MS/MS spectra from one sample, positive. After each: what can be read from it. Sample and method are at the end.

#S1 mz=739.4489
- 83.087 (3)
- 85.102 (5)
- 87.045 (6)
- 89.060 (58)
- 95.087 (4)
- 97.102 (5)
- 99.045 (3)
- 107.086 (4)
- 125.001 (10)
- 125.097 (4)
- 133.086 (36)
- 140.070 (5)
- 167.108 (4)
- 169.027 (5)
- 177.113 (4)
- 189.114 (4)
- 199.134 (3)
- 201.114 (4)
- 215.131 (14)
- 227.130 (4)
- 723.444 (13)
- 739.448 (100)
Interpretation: Best ion formula, uncertain: C34H68NaO15+. This ion alone may not settle the call. Estimated probability 0.66. RT = 282 s.
Peak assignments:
- m/z 83.087 C6H11+
- m/z 85.102 C6H13+
- m/z 87.045 C4H7O2+
- m/z 89.060 C4H9O2+
- m/z 95.087 C7H11+
- m/z 97.102 C7H13+
- m/z 107.086 C8H11+
- m/z 125.097 C8H13O+
- m/z 177.113 C8H17O4+
- m/z 199.134 C11H19O3+
- m/z 201.114 C10H17O4+
- m/z 739.448 C34H68NaO15+ precursor

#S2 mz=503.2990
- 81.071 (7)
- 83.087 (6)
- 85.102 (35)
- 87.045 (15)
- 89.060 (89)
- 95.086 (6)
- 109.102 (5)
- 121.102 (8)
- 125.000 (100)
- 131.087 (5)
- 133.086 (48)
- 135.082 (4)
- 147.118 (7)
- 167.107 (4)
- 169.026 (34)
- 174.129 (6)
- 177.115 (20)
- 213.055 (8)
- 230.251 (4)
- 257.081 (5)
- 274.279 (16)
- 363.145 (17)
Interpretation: Low-mass fragments fit 121.102 C9H13+, 95.086 C7H11+, 89.060 C4H9O2+, 85.102 C6H13+, 83.087 C6H11+, 81.071 C6H9+. Often a marker: 89.060 (polyethylene glycol unit); isomers are possible. RT = 285 s

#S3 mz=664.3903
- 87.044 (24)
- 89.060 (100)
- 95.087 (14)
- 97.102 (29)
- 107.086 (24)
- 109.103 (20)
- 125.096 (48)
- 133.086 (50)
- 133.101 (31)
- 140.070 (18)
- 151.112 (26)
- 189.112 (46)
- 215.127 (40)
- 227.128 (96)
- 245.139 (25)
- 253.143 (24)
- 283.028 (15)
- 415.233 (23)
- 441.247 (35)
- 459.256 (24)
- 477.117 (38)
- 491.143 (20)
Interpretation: Likely formula C32H54O13 ([M+NH4]+, ion C32H58NO13+). Estimated probability 0.75. RT = 285 s.
Peak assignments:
- m/z 87.044 C4H7O2+
- m/z 89.060 C4H9O2+
- m/z 95.087 C7H11+
- m/z 97.102 C7H13+
- m/z 107.086 C8H11+
- m/z 125.096 C8H13O+
- m/z 151.112 C10H15O+
- m/z 189.112 C9H17O4+
- m/z 215.127 C11H19O4+
- m/z 227.128 C12H19O4+
- m/z 245.139 C12H21O5+
- m/z 253.143 C14H21O4+
- m/z 415.233 C21H35O8+

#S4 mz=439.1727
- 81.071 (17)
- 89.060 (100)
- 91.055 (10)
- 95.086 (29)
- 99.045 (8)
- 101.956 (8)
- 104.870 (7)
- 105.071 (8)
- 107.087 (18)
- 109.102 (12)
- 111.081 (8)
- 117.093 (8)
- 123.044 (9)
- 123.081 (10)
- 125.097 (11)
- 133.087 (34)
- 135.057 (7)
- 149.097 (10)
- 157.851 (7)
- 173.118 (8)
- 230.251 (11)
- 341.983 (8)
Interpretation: Low-mass fragments fit 173.118 C9H17O3+, 123.081 C8H11O+, 111.081 C7H11O+, 109.102 C8H13+, 107.087 C8H11+, 105.071 C8H9+, 95.086 C7H11+, 91.055 C7H7+, 89.060 C4H9O2+, 81.071 C6H9+. Often a marker: 89.060 (polyethylene glycol unit); isomers are possible. Ranked ion formulas (unconfirmed): C25H27O7+ (68% of fragment height). RT = 288 s

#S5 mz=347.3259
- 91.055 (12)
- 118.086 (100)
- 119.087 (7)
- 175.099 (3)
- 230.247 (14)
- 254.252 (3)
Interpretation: Ranked ion formulas (unconfirmed): C19H43N2O3+ (69% of fragment height). Under C19H43N2O3+: fragment formulas: 230.247 C14H32NO+, 118.086 C5H12NO2+, 91.055 C7H7+. RT = 288 s

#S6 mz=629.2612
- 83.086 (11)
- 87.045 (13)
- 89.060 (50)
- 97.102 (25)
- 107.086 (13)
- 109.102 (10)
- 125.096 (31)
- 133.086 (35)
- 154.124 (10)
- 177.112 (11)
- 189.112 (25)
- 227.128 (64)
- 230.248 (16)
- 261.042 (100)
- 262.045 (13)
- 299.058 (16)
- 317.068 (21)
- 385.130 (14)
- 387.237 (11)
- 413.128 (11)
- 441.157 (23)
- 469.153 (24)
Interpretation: Low-mass fragments fit 109.102 C8H13+, 107.086 C8H11+, 97.102 C7H13+, 89.060 C4H9O2+, 87.045 C4H7O2+, 83.086 C6H11+. Often a marker: 89.060 (polyethylene glycol unit); isomers are possible. RT = 290 s

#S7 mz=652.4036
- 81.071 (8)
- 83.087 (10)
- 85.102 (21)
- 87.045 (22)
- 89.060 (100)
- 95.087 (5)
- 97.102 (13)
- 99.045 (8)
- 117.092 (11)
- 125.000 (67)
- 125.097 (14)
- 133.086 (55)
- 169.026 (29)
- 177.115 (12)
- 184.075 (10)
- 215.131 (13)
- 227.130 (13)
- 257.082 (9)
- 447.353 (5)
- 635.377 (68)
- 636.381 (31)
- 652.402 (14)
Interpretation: Best ion formula, uncertain: C35H58NO10+. This spectrum alone may not be enough to confirm it. Estimated probability 0.65. RT = 290 s.
Peak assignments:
- m/z 81.071 C6H9+
- m/z 85.102 C6H13+
- m/z 87.045 C4H7O2+
- m/z 95.087 C7H11+
- m/z 97.102 C7H13+
- m/z 184.075 C12H10NO+
- m/z 215.131 C14H17NO+•
- m/z 227.130 C15H17NO+•
- m/z 257.082 C15H13O4+
- m/z 635.377 C35H55O10+
- m/z 652.402 C35H58NO10+ precursor

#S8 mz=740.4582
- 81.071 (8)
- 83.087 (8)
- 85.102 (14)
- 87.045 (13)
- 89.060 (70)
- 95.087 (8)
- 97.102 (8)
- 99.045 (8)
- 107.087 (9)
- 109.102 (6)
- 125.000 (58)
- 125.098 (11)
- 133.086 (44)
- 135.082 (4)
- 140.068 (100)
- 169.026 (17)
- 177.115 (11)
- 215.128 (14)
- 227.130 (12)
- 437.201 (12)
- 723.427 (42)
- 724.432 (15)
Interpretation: Low-mass fragments fit 109.102 C8H13+, 89.060 C4H9O2+, 87.045 C4H7O2+, 85.102 C6H13+, 83.087 C6H11+. Often a marker: 89.060 (polyethylene glycol unit); isomers are possible. RT = 292 s

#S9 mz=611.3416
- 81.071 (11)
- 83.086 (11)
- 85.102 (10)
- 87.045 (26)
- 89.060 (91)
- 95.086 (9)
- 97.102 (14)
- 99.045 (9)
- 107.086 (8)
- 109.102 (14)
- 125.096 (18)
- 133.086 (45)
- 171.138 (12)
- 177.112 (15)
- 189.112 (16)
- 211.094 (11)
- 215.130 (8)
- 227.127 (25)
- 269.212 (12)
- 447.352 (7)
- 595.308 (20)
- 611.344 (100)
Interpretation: Best ion formula, uncertain: C30H52NaO11+. This ion alone may not settle the call. Estimated probability 0.62. RT = 298 s.
Peak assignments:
- m/z 81.071 C6H9+
- m/z 83.086 C6H11+
- m/z 85.102 C6H13+
- m/z 87.045 C4H7O2+
- m/z 89.060 C4H9O2+
- m/z 95.086 C7H11+
- m/z 97.102 C7H13+
- m/z 99.045 C5H7O2+
- m/z 107.086 C8H11+
- m/z 109.102 C8H13+
- m/z 125.096 C8H13O+
- m/z 171.138 C10H19O2+
- m/z 177.112 C8H17O4+
- m/z 189.112 C9H17O4+
- m/z 211.094 C9H16NaO4+
- m/z 215.130 C11H19O4+
- m/z 269.212 C16H29O3+
- m/z 595.308 C29H48NaO11+
- m/z 611.344 C30H52NaO11+ precursor

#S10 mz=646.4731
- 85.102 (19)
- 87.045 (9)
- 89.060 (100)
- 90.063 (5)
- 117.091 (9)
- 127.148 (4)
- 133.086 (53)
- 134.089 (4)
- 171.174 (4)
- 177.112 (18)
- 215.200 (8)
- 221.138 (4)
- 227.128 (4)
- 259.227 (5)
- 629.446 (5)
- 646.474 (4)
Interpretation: [M+NH4]+ of C31H64O12; a weak lead is CCCCCCCCCOCCOCCOCCOCCOCCOCCOCCOCCOCCOCCOCCO or something close to it. Estimated probability 0.51. RT = 303 s.
Peak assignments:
- m/z 85.102 C6H13+
- m/z 87.045 C4H7O2+
- m/z 89.060 C4H9O2+
- m/z 117.091 C6H13O2+
- m/z 127.148 C9H19+
- m/z 171.174 C11H23O+
- m/z 177.112 C8H17O4+
- m/z 215.200 C13H27O2+
- m/z 259.227 C15H31O3+
- m/z 629.446 C31H65O12+
- m/z 646.474 C31H68NO12+ precursor
Possible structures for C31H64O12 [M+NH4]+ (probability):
- 36% CCCCCCCCCOCCOCCOCCOCCOCCOCCOCCOCCOCCOCCOCCO
- 64% not listed

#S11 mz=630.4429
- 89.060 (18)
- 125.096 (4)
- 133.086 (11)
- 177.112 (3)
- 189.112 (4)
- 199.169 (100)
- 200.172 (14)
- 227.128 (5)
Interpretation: Tentatively CCCCCCCCCC(=O)OCCOCCOCCOCCOCCOCCOCCOCCOCCOCCO (C30H60O12, [M+NH4]+). Estimated probability 0.59. RT = 306 s.
Peak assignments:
- m/z 89.060 C4H9O2+
- m/z 189.112 C9H17O4+
- m/z 199.169 C12H23O2+
- m/z 227.128 C12H19O4+
Possible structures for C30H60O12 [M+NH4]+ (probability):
- 59% CCCCCCCCCC(=O)OCCOCCOCCOCCOCCOCCOCCOCCOCCOCCO
- 41% not listed

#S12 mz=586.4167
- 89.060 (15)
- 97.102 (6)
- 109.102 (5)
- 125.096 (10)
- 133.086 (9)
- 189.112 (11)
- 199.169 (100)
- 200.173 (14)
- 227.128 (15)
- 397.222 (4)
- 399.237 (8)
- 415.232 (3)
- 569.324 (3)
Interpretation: [M+NH4]+ of C28H56O11, probably CCCCCCCCCC(=O)OCCOCCOCCOCCOCCOCCOCCOCCOCCO. Class: Fatty Acyls. Estimated probability 0.74. RT = 306 s.
Peak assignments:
- m/z 89.060 C4H9O2+ (piece *CCOCCO)
- m/z 97.102 C7H13+
- m/z 109.102 C8H13+
- m/z 125.096 C8H13O+
- m/z 189.112 C9H17O4+
- m/z 199.169 C12H23O2+ (piece *CCOC(=O)CCCCCCCCC)
- m/z 227.128 C12H19O4+
Possible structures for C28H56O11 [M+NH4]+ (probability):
- 74% CCCCCCCCCC(=O)OCCOCCOCCOCCOCCOCCOCCOCCOCCO
- 26% not listed

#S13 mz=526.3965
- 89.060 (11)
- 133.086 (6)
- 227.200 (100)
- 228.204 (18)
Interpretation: [M+NH4]+ of C26H52O9; probably CCCCCCCCCCCC(=O)OCCOCCOCCOCCOCCOCCOCCO or a near isomer. Class: Fatty Acyls. Estimated probability 0.73. RT = 324 s.
Peak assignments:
- m/z 89.060 C4H9O2+
- m/z 227.200 C14H27O2+
Possible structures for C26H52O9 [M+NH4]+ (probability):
- 73% CCCCCCCCCCCC(=O)OCCOCCOCCOCCOCCOCCOCCO
- 27% not listed

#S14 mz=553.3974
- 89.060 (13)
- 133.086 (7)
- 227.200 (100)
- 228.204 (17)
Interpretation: Low-mass fragments fit 89.060 C4H9O2+. Ranked ion formulas (unconfirmed): C27H58N2O7P+ (84% of fragment height). RT = 324 s

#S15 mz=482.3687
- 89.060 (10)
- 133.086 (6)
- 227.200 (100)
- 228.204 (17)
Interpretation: [M+NH4]+ of C24H48O8; probably CCCCCCCCCCCC(=O)OCCOCCOCCOCCOCCOCCO or a near isomer. Class: Fatty Acyls. Estimated probability 0.76. RT = 326 s.
Peak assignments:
- m/z 89.060 C4H9O2+
- m/z 227.200 C14H27O2+
Possible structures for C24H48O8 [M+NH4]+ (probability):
- 76% CCCCCCCCCCCC(=O)OCCOCCOCCOCCOCCOCCO
- 24% not listed

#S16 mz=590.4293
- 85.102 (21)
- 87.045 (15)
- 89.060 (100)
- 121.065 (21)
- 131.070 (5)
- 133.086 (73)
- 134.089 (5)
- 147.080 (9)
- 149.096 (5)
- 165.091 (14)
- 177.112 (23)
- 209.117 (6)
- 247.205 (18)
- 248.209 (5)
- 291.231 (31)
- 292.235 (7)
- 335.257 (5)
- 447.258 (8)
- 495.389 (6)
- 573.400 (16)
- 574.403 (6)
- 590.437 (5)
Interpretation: [M+NH4]+ of C31H56O9; a weak lead is CCCCCCCCCc1ccc(OCCOCCOCCOCCOCCOCCOCCOCCO)cc1 or something close to it. Class: Phenol ethers. Estimated probability 0.52. RT = 326 s.
Peak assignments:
- m/z 85.102 C6H13+
- m/z 87.045 C4H7O2+
- m/z 121.065 C8H9O+
- m/z 131.070 C6H11O3+
- m/z 147.080 C10H11O+
- m/z 149.096 C10H13O+
- m/z 165.091 C10H13O2+
- m/z 209.117 C12H17O3+
- m/z 247.205 C17H27O+
- m/z 291.231 C19H31O2+
- m/z 447.258 C22H39O9+
- m/z 495.389 C26H55O8+
- m/z 573.400 C31H57O9+
Possible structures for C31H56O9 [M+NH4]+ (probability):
- 30% CCCCCCCCCc1ccc(OCCOCCOCCOCCOCCOCCOCCOCCO)cc1
- 20% CCCCCCC(C)(C)c1ccc(OCCOCCOCCOCCOCCOCCOCCOCCO)cc1
- 50% not listed

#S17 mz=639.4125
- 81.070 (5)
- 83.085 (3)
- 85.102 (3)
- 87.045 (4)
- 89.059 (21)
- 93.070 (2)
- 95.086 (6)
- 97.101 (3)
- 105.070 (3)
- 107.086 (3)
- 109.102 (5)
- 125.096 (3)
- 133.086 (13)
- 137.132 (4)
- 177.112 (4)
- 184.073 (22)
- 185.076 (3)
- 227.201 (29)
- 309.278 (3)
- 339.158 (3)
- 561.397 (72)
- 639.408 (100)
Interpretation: Low-mass fragments fit 137.132 C10H17+, 109.102 C8H13+, 95.086 C7H11+, 89.059 C4H9O2+, 87.045 C4H7O2+, 81.070 C6H9+. Often a marker: 89.059 (polyethylene glycol unit); isomers are possible. RT = 327 s

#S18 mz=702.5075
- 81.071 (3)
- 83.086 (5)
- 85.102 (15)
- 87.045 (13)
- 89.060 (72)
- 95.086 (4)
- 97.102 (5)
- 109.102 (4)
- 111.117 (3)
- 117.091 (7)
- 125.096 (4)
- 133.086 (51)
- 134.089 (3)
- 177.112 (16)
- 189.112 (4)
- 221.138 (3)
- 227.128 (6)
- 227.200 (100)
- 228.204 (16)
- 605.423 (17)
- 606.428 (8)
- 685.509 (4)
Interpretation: Best ion formula, uncertain: C35H73O13+. The selected precursor is its M+1 isotope peak. Estimated probability 0.53. RT = 328 s

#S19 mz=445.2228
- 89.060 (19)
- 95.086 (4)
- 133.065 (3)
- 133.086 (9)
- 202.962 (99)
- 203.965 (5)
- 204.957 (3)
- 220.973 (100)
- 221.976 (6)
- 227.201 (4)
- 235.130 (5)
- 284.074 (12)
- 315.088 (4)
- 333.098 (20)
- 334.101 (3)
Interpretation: [M+Na]+ of C20H38O7S, probably Docusate, CCCCC(CC)COC(=O)CC(C(=O)OCC(CC)CCCC)S(=O)(=O)O. Class: Fatty Acyls. Estimated probability 0.71. RT = 328 s.
Peak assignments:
- m/z 89.060 C4H9O2+
- m/z 202.962 C4H4NaO6S+
- m/z 220.973 C4H6NaO7S+
- m/z 235.130 C12H20NaO3+
- m/z 315.088 C12H20NaO6S+
- m/z 333.098 C12H22NaO7S+
Possible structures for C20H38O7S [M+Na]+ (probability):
- 71% Docusate, CCCCC(CC)COC(=O)CC(C(=O)OCC(CC)CCCC)S(=O)(=O)O
- 6% 1,4-dioctoxy-1,4-dioxobutane-2-sulfonic acid, CCCCCCCCOC(=O)CC(C(=O)OCCCCCCCC)S(=O)(=O)O
- 23% not listed

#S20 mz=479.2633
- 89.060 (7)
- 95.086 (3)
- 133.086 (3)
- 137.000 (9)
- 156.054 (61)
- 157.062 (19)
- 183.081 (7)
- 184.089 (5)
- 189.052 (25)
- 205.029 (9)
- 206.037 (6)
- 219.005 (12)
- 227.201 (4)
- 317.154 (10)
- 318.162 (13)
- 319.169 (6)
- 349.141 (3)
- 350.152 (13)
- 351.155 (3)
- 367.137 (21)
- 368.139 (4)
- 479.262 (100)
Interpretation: Likely formula C25H44O3S2 ([M+Na]+, ion C25H44NaO3S2+). This ion alone may not settle the call. Estimated probability 0.76. RT = 332 s.
Peak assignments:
- m/z 95.086 C7H11+
- m/z 157.062 C9H10NaO+
- m/z 189.052 C9H10NaO3+
- m/z 227.201 C14H27O2+
- m/z 317.154 C17H26NaO2S+
- m/z 318.162 C17H27NaO2S+•
- m/z 367.137 C17H28NaO3S2+
- m/z 479.262 C25H44NaO3S2+ precursor

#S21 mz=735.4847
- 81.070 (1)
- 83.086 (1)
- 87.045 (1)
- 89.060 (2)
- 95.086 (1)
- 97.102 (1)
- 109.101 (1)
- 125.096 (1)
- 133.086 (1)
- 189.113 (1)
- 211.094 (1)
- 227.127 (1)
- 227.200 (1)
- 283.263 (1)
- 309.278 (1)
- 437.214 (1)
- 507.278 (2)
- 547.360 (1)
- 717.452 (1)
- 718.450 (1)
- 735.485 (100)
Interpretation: [M+Na]+ of C36H72O13; a weak lead is CCCCCCCCCCCCCC(=O)OCCOCCOCCOCCOCCOCCOCCOCCOCCOCCOCCO or something close to it. Class: Fatty Acyls. This ion alone may not settle the call. Estimated probability 0.69. RT = 337 s.
Peak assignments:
- m/z 81.070 C6H9+
- m/z 83.086 C6H11+
- m/z 87.045 C4H7O2+
- m/z 89.060 C4H9O2+
- m/z 95.086 C7H11+
- m/z 97.102 C7H13+
- m/z 109.101 C8H13+
- m/z 125.096 C8H13O+
- m/z 189.113 C9H17O4+
- m/z 211.094 C9H16NaO4+
- m/z 227.200 C14H27O2+
- m/z 283.263 C18H35O2+
- m/z 507.278 C22H44NaO11+
- m/z 735.485 C36H72NaO13+ precursor

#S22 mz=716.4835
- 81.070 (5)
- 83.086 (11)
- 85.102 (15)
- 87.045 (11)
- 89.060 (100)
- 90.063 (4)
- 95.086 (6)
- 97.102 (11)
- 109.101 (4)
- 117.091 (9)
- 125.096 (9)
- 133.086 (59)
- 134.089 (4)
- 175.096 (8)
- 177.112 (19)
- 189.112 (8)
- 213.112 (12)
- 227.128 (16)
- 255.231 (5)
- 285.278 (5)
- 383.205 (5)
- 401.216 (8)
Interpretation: Low-mass fragments fit 97.102 C7H13+, 95.086 C7H11+, 89.060 C4H9O2+, 87.045 C4H7O2+, 85.102 C6H13+, 83.086 C6H11+. Often a marker: 89.060 (polyethylene glycol unit); isomers are possible. Ranked ion formulas (unconfirmed): C38H71NO9P+ (94% of fragment height). RT = 343 s

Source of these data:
Source: Homo sapiens
Mass spectrometer: Q Exactive
Preparation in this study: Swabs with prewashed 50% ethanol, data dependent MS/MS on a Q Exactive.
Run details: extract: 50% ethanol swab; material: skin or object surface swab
Study: MS Group 4 Person 4.1 through 4.4
